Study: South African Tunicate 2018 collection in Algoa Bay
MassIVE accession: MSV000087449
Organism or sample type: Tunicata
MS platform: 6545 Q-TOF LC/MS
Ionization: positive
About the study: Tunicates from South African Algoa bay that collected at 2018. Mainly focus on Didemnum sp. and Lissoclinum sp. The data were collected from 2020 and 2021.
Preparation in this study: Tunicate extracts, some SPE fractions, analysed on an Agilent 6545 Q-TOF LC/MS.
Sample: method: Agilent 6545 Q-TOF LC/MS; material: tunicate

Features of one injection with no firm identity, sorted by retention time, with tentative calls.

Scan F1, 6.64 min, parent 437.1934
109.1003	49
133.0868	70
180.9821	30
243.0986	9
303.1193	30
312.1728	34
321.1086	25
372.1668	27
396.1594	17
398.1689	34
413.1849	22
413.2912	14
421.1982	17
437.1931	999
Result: Tentative composition C24H30NaO6+. A better scan would help confirm this.

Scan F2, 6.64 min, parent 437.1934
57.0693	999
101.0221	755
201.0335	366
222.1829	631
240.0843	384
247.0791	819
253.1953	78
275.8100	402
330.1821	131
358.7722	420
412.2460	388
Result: Tentative composition C24H30NaO6+. A better scan would help confirm this. Some main peaks are unassigned, so the spectrum may be mixed.

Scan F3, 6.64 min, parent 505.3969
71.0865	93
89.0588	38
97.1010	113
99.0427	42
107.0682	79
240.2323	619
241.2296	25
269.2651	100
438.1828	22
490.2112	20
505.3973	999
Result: Low-mass fragments fit 97.1010 C7H13+, 89.0588 C4H9O2+.
